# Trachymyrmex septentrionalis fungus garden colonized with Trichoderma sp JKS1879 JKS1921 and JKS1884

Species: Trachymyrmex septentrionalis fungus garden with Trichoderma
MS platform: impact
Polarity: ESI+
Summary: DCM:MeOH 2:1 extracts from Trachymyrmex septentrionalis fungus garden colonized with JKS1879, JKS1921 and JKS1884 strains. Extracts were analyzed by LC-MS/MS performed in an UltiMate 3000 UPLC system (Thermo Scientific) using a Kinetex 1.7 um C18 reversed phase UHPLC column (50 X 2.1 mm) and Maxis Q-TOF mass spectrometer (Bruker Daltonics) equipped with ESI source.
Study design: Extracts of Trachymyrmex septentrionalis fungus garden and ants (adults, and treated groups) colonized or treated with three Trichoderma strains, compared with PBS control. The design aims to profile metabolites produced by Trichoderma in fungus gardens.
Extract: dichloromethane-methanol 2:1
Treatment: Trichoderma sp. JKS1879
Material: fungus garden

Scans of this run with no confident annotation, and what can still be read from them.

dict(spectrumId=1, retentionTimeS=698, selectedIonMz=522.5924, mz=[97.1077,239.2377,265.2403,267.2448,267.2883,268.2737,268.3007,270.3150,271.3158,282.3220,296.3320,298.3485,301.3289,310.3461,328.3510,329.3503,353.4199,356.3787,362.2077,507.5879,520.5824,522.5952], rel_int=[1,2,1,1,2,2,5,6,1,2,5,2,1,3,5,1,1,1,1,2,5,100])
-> Ranked ion formulas (unconfirmed): C36H76N+ (score 0.40, explains 46%). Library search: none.

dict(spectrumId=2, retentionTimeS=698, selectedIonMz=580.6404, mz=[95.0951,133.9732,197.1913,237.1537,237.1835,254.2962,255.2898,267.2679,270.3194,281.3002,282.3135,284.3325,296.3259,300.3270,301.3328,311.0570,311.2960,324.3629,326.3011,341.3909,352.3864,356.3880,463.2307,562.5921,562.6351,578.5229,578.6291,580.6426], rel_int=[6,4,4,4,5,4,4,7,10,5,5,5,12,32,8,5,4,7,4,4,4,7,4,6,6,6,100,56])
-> Best ion formula, uncertain: C39H82NO+. A better scan would help confirm this.

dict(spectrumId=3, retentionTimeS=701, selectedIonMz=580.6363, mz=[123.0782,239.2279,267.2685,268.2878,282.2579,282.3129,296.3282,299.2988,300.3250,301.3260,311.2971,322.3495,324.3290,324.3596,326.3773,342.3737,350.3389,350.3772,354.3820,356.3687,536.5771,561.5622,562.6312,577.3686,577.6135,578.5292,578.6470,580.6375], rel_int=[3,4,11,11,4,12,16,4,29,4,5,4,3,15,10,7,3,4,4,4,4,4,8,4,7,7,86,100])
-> Best ion formula, uncertain: C39H82NO+. A better scan would help confirm this.

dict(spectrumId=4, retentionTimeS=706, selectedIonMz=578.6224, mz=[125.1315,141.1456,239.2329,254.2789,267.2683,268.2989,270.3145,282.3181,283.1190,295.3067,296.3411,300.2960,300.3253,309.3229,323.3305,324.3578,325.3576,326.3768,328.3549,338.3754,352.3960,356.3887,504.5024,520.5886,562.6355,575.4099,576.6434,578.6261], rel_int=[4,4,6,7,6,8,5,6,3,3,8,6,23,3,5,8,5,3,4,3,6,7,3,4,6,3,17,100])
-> Best ion formula, uncertain: C39H80NO+.

dict(spectrumId=5, retentionTimeS=710, selectedIonMz=454.4973, mz=[216.2342,282.3191,284.3241,300.3258,301.3270,328.3532,340.3643,452.5184], rel_int=[4,10,4,100,24,6,4,61], assignment=["C13H30NO+","C19H40N+","","C19H42NO+","","","",""])
-> Best ion formula, uncertain: C30H64NO+. Confidence 0.81.

dict(spectrumId=6, retentionTimeS=711, selectedIonMz=454.4970, mz=[282.3161,300.3255,301.3283,302.3330,338.3701,452.4711,452.5196], rel_int=[10,100,21,3,3,5,45], assignment=["C19H40N+","C19H42NO+","","","","",""])
-> Best ion formula, uncertain: C30H64NO+. Confidence 0.81.

dict(spectrumId=7, retentionTimeS=713, selectedIonMz=454.4968, mz=[282.3138,300.3261,301.3266,452.5158], rel_int=[6,100,21,29], assignment=["","C19H42NO+","",""])
-> Best ion formula, uncertain: C30H64NO+. Confidence 0.81.

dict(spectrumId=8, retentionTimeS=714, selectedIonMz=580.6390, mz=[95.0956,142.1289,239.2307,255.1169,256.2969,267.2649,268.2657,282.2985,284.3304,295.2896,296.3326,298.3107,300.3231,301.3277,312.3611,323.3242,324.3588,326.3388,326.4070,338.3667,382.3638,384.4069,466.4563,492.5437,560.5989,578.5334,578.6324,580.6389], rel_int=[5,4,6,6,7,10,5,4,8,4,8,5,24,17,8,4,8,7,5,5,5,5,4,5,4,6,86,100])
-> Best ion formula, uncertain: C39H82NO+.

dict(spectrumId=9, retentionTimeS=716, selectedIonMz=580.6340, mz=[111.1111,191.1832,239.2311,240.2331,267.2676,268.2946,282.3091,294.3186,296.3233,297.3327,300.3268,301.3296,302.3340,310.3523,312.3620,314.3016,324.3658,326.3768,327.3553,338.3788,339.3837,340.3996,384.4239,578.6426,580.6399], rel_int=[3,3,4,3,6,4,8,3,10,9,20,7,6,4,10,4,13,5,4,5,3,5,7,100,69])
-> Best ion formula, uncertain: C39H82NO+. A better scan would help confirm this.

dict(spectrumId=10, retentionTimeS=718, selectedIonMz=454.4970, mz=[282.3107,300.3257,301.3297,452.5209], rel_int=[4,100,23,14], assignment=["","C19H42NO+","",""])
-> Best ion formula, uncertain: C30H64NO+. Confidence 0.81.

dict(spectrumId=11, retentionTimeS=720, selectedIonMz=454.4984, mz=[282.3163,300.3259,301.3299,452.5184], rel_int=[4,100,18,11], assignment=["C19H40N+","C19H42NO+","",""])
-> Best ion formula, uncertain: C30H64NO+. Confidence 0.81.

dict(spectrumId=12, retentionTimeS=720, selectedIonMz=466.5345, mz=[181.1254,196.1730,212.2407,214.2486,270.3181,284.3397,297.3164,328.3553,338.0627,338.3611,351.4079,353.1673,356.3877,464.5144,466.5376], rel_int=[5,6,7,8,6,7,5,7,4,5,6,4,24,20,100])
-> Best ion formula, uncertain: C32H68N+.

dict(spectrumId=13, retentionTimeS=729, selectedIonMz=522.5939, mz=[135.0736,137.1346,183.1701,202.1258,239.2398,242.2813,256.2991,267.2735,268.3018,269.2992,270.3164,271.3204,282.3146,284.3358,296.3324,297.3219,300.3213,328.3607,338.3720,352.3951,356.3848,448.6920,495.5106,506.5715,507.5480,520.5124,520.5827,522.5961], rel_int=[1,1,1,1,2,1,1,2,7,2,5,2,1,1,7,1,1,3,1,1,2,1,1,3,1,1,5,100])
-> Best ion formula, uncertain: C36H76N+. A better scan would help confirm this.

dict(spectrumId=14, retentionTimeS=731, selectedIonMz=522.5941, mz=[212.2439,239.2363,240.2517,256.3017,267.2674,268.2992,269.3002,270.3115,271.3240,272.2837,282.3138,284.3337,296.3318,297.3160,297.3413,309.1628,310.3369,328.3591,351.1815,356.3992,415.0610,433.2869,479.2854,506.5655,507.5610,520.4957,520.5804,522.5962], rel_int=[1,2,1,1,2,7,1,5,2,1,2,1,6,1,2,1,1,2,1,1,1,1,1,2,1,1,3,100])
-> Best ion formula, uncertain: C36H76N+.

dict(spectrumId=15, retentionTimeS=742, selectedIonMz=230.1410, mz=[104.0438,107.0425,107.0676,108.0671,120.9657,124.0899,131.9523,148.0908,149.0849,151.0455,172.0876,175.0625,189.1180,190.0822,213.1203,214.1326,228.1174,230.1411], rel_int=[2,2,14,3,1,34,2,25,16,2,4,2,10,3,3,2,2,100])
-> Best ion formula, uncertain: C12H16N5+. This spectrum alone may not be enough to confirm it. Some main peaks are unassigned, so the spectrum may be mixed.

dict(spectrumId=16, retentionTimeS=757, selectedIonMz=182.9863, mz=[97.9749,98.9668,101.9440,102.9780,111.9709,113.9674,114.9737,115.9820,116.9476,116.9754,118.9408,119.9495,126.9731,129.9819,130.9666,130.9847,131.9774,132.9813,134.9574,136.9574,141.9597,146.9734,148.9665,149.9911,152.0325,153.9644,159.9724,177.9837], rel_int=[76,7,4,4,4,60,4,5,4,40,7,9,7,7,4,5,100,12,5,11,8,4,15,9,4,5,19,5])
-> Likely inorganic or metal-containing ion. Confidence 0.80.

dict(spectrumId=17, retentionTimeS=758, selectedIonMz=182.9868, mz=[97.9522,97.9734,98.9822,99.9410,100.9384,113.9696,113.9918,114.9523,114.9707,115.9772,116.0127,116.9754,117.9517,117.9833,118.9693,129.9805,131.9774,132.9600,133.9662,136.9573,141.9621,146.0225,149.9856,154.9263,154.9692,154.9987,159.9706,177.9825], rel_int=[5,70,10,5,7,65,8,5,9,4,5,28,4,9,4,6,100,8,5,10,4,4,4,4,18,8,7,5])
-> Likely inorganic or metal-containing ion. Confidence 0.80.

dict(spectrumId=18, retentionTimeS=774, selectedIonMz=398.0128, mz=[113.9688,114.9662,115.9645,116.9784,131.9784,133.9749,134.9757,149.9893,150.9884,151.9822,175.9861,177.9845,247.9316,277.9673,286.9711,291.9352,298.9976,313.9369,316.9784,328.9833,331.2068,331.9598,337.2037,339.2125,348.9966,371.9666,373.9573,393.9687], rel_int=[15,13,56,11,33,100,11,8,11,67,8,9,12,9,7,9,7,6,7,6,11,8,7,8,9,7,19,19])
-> Likely inorganic or metal-containing ion. Confidence 0.80.

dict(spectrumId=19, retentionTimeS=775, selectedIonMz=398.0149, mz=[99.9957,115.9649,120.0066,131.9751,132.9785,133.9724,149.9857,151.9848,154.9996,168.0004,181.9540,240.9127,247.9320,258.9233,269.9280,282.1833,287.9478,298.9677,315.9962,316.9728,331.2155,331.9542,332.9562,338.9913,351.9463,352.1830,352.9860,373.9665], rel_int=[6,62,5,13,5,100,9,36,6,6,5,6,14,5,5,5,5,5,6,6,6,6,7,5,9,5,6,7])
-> Likely inorganic or metal-containing ion. Confidence 0.80.
